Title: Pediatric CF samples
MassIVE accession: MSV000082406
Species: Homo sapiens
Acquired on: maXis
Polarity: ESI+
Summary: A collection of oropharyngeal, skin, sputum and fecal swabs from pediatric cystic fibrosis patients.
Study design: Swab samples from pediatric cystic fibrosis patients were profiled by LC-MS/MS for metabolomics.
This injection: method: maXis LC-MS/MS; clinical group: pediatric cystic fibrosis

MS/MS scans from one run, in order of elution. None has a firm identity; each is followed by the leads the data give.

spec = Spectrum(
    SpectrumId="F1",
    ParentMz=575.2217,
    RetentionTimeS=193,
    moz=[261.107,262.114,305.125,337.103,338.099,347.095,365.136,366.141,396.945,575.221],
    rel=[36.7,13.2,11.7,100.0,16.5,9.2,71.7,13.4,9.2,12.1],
    ann=["","","","C18H18NaO5+","C16H18O8+•","","","","","C31H36NaO9+ precursor"]
)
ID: Ion formula probably C31H36NaO9+. This scan alone may not settle the call. Estimated probability 0.64.

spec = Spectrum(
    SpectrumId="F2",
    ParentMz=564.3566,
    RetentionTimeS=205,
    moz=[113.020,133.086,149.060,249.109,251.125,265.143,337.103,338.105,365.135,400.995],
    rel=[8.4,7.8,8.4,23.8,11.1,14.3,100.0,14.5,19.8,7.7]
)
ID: Ion formula probably C24H54NO13+. This scan alone may not settle the call. Some main peaks are unassigned, so the spectrum may be mixed.

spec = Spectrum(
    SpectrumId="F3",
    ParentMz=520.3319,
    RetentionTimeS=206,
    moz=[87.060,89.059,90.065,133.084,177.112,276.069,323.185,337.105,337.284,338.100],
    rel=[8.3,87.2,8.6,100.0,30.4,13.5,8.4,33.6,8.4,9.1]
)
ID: The ion is C22H50NO12+. Some main peaks are unassigned, so the spectrum may be mixed.

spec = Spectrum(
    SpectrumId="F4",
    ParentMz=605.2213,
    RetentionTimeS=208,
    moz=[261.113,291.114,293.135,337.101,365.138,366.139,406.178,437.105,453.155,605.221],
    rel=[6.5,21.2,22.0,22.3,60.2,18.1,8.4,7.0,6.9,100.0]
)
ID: Ion formula probably C28H38NaO13+. This scan alone may not settle the call.

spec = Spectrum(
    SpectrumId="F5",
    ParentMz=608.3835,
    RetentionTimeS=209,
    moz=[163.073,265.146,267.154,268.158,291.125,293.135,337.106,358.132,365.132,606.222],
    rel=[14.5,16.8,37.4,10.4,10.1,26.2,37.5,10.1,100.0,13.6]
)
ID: Ion formula probably C26H58NO14+. This scan alone may not settle the call.

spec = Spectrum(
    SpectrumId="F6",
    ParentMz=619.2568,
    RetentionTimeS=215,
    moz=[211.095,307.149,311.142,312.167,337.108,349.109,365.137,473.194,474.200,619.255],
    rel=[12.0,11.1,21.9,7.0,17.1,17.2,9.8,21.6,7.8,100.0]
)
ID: Ion formula probably C26H44NaO15+. This scan alone may not settle the call.

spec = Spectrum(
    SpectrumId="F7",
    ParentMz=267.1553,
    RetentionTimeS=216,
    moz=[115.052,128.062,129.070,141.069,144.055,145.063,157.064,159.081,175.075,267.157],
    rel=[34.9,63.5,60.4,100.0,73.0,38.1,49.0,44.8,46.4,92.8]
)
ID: Ion C13H24NaO4+, likely [M+Na]+ of C13H24O4; structure open.

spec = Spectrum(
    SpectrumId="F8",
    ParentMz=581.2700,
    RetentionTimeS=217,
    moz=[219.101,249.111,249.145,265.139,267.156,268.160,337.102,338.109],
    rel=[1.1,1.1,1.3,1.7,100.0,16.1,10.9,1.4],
    ann=["","","","","C13H24NaO4+","","C18H18NaO5+",""]
)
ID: Ion formula probably C31H42NaO9+. This scan alone may not settle the call. Estimated probability 0.75.

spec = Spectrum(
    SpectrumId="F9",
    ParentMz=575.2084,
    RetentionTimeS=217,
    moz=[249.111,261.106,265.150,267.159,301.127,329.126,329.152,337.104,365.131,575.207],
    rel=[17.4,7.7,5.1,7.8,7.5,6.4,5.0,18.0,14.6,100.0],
    ann=["C14H17O4+","","","C15H23O4+","C14H21O7+","","C21H22NaO2+","C18H18NaO5+","","C27H36NaO12+ precursor"]
)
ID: Ion formula probably C27H36NaO12+. This scan alone may not settle the call. Estimated probability 0.82.

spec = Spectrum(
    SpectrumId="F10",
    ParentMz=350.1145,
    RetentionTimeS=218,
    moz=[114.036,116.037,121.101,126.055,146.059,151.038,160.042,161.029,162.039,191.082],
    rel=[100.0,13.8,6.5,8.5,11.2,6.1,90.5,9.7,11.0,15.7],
    ann=["C5H8NS+","C7H4N2+•","C9H13+","C6H8NO2+","C9H8NO+","C8H7O3+ loss of C8H13N3OS","C6H10NO2S+ loss of C10H10N2O2","","",""]
)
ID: [M+H]+ of C16H19N3O4S; a weak lead is Ampicillin, CC1(C)SC2C(NC(=O)C(N)c3ccccc3)C(=O)N2C1C(=O)O or something close to it. Estimated probability 0.56.
Ranked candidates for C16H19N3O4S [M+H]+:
Ampicillin, CC1(C)SC2C(NC(=O)C(N)c3ccccc3)C(=O)N2C1C(=O)O 0.56
not listed 0.44

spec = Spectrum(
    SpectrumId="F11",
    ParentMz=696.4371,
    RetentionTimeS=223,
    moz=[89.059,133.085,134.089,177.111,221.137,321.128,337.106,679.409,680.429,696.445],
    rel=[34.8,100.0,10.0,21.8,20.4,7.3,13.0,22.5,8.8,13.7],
    ann=["C4H9O2+ (piece *CCOCCO)","C6H13O3+ (piece *CCOCCOCCO)","","C8H17O4+ (piece *CCOCCOCCOCCO)","C10H21O5+ (piece *CCOCCOCCOCCOCCO)","","","C30H63O16+ loss of NH3","",""]
)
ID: Likely HO-PEG15-OH, OCCOCCOCCOCCOCCOCCOCCOCCOCCOCCOCCOCCOCCOCCOCCO (C30H62O16, [M+NH4]+). Estimated probability 0.85.
Ranked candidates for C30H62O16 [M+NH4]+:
HO-PEG15-OH, OCCOCCOCCOCCOCCOCCOCCOCCOCCOCCOCCOCCOCCOCCOCCO 0.85
not listed 0.15

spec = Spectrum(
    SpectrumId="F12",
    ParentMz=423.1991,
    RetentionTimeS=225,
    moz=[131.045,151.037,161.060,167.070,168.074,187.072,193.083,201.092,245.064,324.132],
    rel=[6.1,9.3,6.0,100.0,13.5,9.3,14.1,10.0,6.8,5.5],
    ann=["","","C10H9O2+","C9H11O3+","","","","","C10H13O7+ loss of C12H18O",""]
)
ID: Tentatively 5,5'-Dimethoxysecoisolariciresinol, COc1cc(CC(CO)C(CO)Cc2cc(OC)c(O)c(OC)c2)cc(OC)c1O (C22H30O8, [M+H]+). This scan alone may not settle the call. Estimated probability 0.53.
Ranked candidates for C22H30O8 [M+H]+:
5,5'-Dimethoxysecoisolariciresinol, COc1cc(CC(CO)C(CO)Cc2cc(OC)c(O)c(OC)c2)cc(OC)c1O 0.53
COc1cc(CC(O)C(O)CC(O)CCc2cc(OC)c(O)c(OC)c2)ccc1O 0.03
not listed 0.44

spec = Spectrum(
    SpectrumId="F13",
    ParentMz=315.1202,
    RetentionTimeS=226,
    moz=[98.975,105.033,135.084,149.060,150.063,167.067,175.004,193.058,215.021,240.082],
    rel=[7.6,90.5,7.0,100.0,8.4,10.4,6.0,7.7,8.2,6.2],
    ann=["","C7H5O+","","C9H9O2+ loss of C9H10O3","","","","","",""]
)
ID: [M+H]+ of C18H18O5; a weak lead is Diethylene glycol dibenzoate, O=C(OCCOCCOC(=O)c1ccccc1)c1ccccc1 or something close to it. Estimated probability 0.57.
Ranked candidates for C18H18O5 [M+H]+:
Diethylene glycol dibenzoate, O=C(OCCOCCOC(=O)c1ccccc1)c1ccccc1 0.31
2-[2-(2-benzoyloxyethoxy)ethyl]benzoic acid, O=C(OCCOCCc1ccccc1C(=O)O)c1ccccc1 0.04
not listed 0.65

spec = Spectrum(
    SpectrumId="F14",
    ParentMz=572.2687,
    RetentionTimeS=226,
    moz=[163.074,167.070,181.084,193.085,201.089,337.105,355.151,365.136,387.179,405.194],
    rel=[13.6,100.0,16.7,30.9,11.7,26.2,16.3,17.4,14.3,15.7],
    ann=["C10H11O2+","C9H11O3+","","C11H13O3+","","","","","","C15H33O12+ loss of C12H9N"]
)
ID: [M+NH4]+ of C27H38O12; a weak lead is Ssioriside, COc1cc(CC(CO)C(COC2OCC(O)C(O)C2O)Cc2cc(OC)c(O)c(OC)c2)cc(OC)c1O or something close to it. Likely class: Lignan glycosides. This scan alone may not settle the call. Estimated probability 0.51.
Ranked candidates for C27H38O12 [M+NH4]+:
Ssioriside, COc1cc(CC(CO)C(COC2OCC(O)C(O)C2O)Cc2cc(OC)c(O)c(OC)c2)cc(OC)c1O 0.34
not listed 0.66

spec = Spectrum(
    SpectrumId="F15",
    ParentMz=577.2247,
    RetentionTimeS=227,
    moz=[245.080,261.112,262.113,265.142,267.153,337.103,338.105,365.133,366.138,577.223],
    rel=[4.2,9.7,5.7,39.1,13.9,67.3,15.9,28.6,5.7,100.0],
    ann=["C14H13O4+","C15H17O4+","","C15H21O4+","","C18H18NaO5+","","C20H22NaO5+","","C27H38NaO12+ precursor"]
)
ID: Ion formula probably C27H38NaO12+. This ion alone may not settle the call. Estimated probability 0.62.
